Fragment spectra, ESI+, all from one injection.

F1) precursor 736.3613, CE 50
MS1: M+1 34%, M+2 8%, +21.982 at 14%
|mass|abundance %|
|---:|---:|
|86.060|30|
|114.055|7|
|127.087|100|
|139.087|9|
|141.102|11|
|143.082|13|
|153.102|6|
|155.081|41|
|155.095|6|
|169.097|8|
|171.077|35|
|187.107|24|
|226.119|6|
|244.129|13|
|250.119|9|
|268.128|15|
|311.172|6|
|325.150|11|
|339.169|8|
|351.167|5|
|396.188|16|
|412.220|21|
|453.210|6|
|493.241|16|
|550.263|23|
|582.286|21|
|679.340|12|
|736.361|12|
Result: Ion C32H50N9O11+, likely [M+H]+ of C32H49N9O11; structure open. Estimated probability 0.79. tR 9.7 min.
Ranked candidates for C32H49N9O11 [M+H]+: CC(NC(=O)C1CCCN1C(=O)CNC(=O)C(C)NC(=O)C1CCCN1C(=O)CNC(=O)C1CC(O)CN1C(=O)C1CCCN1C(=O)CN)C(=O)O (in silico): 0.16 | something else: 0.84

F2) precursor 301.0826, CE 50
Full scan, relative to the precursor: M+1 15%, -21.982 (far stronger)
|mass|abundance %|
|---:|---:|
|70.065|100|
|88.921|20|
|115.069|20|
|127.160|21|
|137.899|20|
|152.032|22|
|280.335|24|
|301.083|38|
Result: Ion C10H18N2NaO5S+, likely [M+Na]+ of C10H18N2O5S; structure open. Likely class: Carboxylic acids and derivatives. This scan alone may not settle the call. Estimated probability 0.78. tR 9.7 min.
Ranked candidates for C10H18N2O5S [M+Na]+: Met-Glu, CSCCC(N)C(=O)NC(CCC(=O)O)C(=O)O: 0.11 | something else: 0.89

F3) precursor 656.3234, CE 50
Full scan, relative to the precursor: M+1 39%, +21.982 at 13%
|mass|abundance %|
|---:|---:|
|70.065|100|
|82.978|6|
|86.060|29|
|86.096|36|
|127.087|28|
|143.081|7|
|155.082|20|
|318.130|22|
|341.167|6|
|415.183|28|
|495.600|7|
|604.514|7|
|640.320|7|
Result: Ion C28H46N7O11+, likely [M+H]+ of C28H45N7O11; structure open. Estimated probability 0.90. tR 9.7 min.

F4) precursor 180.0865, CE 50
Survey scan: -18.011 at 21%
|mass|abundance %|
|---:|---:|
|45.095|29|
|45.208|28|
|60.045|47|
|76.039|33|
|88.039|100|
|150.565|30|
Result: Ion C6H14NO5+, likely [M+H]+ of C6H13NO5; structure open. Estimated probability 0.92. tR 9.7 min.
Ranked candidates for C6H13NO5 [M+H]+: Tricine, O=C(O)CNC(CO)(CO)CO: 0.16 | something else: 0.84

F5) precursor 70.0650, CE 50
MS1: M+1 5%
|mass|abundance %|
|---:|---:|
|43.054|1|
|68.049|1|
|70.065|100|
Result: Ion formula C4H8N+; adduct and structure open. Estimated probability 0.99. tR 9.7 min.

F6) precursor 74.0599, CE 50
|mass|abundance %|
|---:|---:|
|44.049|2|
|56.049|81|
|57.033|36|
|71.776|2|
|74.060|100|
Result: Ion C3H8NO+, likely [M+H]+ of C3H7NO; structure open. Estimated probability 0.91. tR 9.7 min.
Ranked candidates for C3H7NO [M+H]+: Aminoacetone, CC(=O)CN: 0.33 | Propanamide, CCC(N)=O: 0.04 | something else: 0.63

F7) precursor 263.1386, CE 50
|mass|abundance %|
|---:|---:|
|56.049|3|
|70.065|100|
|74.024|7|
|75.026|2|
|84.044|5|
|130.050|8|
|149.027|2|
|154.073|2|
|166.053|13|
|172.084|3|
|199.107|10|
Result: Ion formula probably C14H19N2O3+. Possibly formed in the source. Estimated probability 0.57. The spectrum may be mixed. tR 9.7 min.

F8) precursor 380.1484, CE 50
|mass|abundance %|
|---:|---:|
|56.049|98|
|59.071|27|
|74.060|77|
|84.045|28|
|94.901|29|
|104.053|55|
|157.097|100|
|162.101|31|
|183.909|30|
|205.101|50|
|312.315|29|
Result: [M+H]+ of C14H25N3O7S; a weak lead is Thr-Met-Glu, CSCCC(NC(=O)C(N)C(C)O)C(=O)NC(CCC(=O)O)C(=O)O or something close to it. Estimated probability 0.58. tR 9.7 min.
Ranked candidates for C14H25N3O7S [M+H]+: Thr-Met-Glu, CSCCC(NC(=O)C(N)C(C)O)C(=O)NC(CCC(=O)O)C(=O)O: 0.58 | something else: 0.42

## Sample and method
Mass spectrometer: Thermo Orbitrap Exploris 240
This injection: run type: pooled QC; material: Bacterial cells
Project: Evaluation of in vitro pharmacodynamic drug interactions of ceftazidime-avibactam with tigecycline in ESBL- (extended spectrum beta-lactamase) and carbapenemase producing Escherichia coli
